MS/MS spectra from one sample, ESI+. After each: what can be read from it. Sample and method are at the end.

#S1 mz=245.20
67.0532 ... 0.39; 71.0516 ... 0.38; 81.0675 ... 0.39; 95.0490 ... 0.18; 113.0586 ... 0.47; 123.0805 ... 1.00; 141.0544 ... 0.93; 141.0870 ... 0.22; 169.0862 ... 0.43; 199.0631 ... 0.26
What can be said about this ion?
Reads as inorganic or metal-containing ion. A better scan would help confirm this. tR 6.3 min.

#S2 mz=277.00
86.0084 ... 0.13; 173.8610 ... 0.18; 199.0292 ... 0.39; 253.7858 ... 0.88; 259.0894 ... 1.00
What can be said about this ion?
Reads as inorganic or metal-containing ion. A better scan would help confirm this. tR 6.3 min.

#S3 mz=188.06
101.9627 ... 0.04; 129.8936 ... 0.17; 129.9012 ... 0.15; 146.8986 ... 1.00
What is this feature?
Reads as inorganic or metal-containing ion. A better scan would help confirm this. tR 6.3 min.

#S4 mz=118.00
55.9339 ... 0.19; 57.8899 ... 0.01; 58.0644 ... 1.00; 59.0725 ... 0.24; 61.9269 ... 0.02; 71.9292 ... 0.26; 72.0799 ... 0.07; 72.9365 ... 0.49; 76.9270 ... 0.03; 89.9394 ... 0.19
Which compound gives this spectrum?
Reads as inorganic or metal-containing ion. tR 6.3 min.

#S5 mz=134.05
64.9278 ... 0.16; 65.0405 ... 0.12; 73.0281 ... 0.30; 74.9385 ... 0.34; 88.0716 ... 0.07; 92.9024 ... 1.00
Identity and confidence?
Reads as inorganic or metal-containing ion. A better scan would help confirm this. tR 6.3 min.

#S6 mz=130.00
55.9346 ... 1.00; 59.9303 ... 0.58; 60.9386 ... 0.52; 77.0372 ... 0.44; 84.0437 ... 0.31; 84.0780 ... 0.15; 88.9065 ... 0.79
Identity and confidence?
Reads as inorganic or metal-containing ion. tR 6.3 min.

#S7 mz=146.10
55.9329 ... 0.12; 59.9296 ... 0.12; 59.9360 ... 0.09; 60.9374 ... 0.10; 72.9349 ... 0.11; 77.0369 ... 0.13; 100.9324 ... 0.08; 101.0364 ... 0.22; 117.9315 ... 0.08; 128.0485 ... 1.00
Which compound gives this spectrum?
Reads as inorganic or metal-containing ion. A better scan would help confirm this. The spectrum may be mixed. tR 6.3 min.

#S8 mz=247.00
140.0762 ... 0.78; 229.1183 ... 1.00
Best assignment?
Reads as inorganic or metal-containing ion. A better scan would help confirm this. tR 6.3 min.

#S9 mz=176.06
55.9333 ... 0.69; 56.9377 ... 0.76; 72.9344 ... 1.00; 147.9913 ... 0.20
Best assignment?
Reads as inorganic or metal-containing ion. A better scan would help confirm this. tR 6.3 min.

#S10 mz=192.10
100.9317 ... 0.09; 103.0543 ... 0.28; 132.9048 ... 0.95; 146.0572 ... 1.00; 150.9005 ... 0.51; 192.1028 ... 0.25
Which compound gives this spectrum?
Reads as inorganic or metal-containing ion. A better scan would help confirm this. tR 6.3 min.

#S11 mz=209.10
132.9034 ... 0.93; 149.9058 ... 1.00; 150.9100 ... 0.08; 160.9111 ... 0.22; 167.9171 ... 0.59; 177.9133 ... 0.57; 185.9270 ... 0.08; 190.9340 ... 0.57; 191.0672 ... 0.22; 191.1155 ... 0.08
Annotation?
Reads as inorganic or metal-containing ion. tR 6.3 min.

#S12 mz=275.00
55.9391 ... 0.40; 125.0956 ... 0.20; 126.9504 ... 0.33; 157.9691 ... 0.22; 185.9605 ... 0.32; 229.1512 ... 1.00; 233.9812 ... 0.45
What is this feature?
Reads as inorganic or metal-containing ion. A better scan would help confirm this. tR 6.3 min.

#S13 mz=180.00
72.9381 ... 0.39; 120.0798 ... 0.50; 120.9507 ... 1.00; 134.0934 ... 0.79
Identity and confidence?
Reads as inorganic or metal-containing ion. A better scan would help confirm this. tR 6.3 min.

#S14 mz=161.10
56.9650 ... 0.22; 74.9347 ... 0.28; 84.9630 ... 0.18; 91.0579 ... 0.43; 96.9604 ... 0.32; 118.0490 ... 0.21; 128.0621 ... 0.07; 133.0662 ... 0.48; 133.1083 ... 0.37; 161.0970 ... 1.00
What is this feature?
Reads as inorganic or metal-containing ion. A better scan would help confirm this. tR 6.3 min.

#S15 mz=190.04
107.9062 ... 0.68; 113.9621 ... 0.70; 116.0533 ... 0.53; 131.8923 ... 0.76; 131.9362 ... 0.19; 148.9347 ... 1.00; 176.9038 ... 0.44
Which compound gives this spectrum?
Reads as inorganic or metal-containing ion. A better scan would help confirm this. tR 6.3 min.

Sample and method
Species: Mus musculus
Acquired on: ABI Sciex 5600 TripleTOF
This injection: treatment: none (chow diet); genotype: Ahr heterozygous (Ahr+/-); material: serum; chromatography: Reversed phase; ACQUITY UPLC BEH C18 (100 x 2.1mm,1.7um)
Study: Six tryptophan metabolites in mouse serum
